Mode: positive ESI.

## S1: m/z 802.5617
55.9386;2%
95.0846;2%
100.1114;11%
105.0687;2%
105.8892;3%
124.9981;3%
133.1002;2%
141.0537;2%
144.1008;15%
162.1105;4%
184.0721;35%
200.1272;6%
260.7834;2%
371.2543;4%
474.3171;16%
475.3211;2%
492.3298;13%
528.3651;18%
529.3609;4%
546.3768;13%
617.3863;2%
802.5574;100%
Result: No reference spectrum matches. Formula: undetermined. Low-mass fragments fit 144.1008 C7H14NO2+, 141.0537 C7H9O3+, 133.1002 C10H13+, 100.1114 C6H14N+, 95.0846 C7H11+. tR 626 s.

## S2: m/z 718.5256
86.0958;4% [C5H12N+]
104.1064;100% [C5H14NO+]
105.1096;2%
132.1013;34% [C6H14NO2+]
178.1067;6% [C7H16NO4+]
184.0728;4%
371.1609;3%
444.3302;4% [C24H46NO6+]
490.3136;3%
718.5219;37% [C42H72NO8+ precursor]
Result: Best ion formula, uncertain: C42H72NO8+. tR 628 s.

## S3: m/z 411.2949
85.1006;48% [C6H13+]
89.0591;100% [C4H9O2+]
95.0848;7% [C7H11+]
129.1264;6% [C8H17O+]
131.0848;7% [C10H11+]
133.0852;50% [C6H13O3+]
161.0945;6% [C11H13O+]
163.1111;8% [C11H15O+]
173.0948;7% [C12H13O+]
177.1111;11% [C8H17O4+]
307.0647;8%
337.1767;6%
349.0753;13%
351.1547;6%
351.1918;7%
365.2076;9%
367.1843;8%
375.1780;9%
393.1641;9%
393.2034;10%
393.3444;8%
411.2941;11% [C20H43O8+ precursor]
Result: Ion C20H43O8+, likely [M+H]+ of C20H42O8; structure open. Likely class: Organooxygen compounds. Confidence 0.81. tR 438 s.
Candidates for C20H42O8 [M+H]+, with the chance of each: OCCCCCCCCOCCOCCOCCOCCOCCOCCO: 0.10 | CC(C)(C)CCOCCOCCOCCOCCOCCOCCOCCO: 0.06 | not listed: 0.84

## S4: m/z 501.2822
71.0855;12% [C5H11+]
85.1011;15% [C6H13+]
89.0592;46%
95.0856;12% [C7H11+]
109.1013;13% [C8H13+]
121.1004;12% [C9H13+]
124.9992;61%
133.0852;59%
145.1010;15% [C11H13+]
147.1157;12% [C11H15+]
148.0516;22% [C9H8O2+•]
151.0754;13% [C9H11O2+]
169.0251;63% [C9H6NaO2+]
189.1268;13% [C13H17O+]
213.0520;17% [C11H10NaO3+]
231.1378;15% [C15H19O2+]
257.0771;16% [C13H14NaO4+]
319.1135;60% [C15H20NaO6+]
325.2336;100% [C17H34NaO4+]
339.1941;13%
373.1968;28% [C20H30NaO5+]
483.2689;16% [C27H40NaO6+ (H2O lost)]
Result: Best ion formula, uncertain: C27H42NaO7+. A better scan would help confirm this. Confidence 0.79. tR 540 s.

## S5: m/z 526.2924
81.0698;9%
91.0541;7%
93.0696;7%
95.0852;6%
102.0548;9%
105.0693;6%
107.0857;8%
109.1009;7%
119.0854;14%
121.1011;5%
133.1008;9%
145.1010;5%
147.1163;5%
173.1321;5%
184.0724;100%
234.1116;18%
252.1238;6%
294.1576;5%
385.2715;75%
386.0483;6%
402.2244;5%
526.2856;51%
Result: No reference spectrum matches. Tentative formulas, best first: C27H45NO7P+ (93% of fragment height). Top candidate: [M+H]+ of C27H44NO7P. If C27H45NO7P+: main product ions: 385.2715 C25H37O3+, 234.1116 C13H16NO3+, 184.0724 C5H15NO4P+, 173.1321 C13H17+, 147.1163 C11H15+, 145.1010 C11H13+, 133.1008 C10H13+, 121.1011 C9H13+, 119.0854 C9H11+, 109.1009 C8H13+, 107.0857 C8H11+, 105.0693 C8H9+, 102.0548 C4H8NO2+, 95.0852 C7H11+, 93.0696 C7H9+, 91.0541 C7H7+, 81.0698 C6H9+. Precursor loses C2H8NO4P to 385.2715. tR 537 s.

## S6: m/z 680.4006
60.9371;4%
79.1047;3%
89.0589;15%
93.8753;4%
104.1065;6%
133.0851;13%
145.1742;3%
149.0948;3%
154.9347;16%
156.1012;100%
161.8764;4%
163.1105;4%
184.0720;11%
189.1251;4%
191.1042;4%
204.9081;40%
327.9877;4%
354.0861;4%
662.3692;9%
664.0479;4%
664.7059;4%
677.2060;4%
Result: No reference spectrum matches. Formula: undetermined. Low-mass fragments fit 156.1012 C8H14NO2+, 133.0851 C6H13O3+, 104.1065 C5H14NO+, 89.0589 C4H9O2+. Often a marker: 89.0589 (polyethylene glycol unit); isomers are possible. tR 401 s.

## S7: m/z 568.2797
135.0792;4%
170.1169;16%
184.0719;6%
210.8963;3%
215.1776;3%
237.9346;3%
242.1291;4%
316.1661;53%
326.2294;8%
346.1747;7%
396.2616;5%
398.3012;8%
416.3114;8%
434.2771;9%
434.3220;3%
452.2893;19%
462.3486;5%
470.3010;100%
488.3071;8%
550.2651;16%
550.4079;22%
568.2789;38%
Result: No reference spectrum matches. Formula: undetermined. Precursor loses H3PO4 to 470.3010. Low-mass fragments fit 170.1169 C9H16NO2+. tR 462 s.

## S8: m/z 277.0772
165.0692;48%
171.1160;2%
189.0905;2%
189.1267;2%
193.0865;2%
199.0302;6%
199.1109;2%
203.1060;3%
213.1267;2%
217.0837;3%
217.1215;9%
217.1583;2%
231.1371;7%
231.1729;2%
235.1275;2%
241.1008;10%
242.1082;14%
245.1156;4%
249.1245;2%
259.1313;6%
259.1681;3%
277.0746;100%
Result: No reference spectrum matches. Tentative formulas, best first: C19H14Cl+ (37% of fragment height). If C19H14Cl+: peaks explained: 241.1008 C19H13+, 199.0302 C13H8Cl+, 165.0692 C13H9+. Precursor loses HCl to 241.1008, C6H6 to 199.0302. tR 404 s.

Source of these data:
Source given for the study: environmental samples
Acquired on: LTQ Orbitrap Elite
Material: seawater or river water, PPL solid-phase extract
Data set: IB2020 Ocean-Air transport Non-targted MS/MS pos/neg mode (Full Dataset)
Tags: Non-targted MS/MS, DOM, Aerosols, Anthropogenic pollution
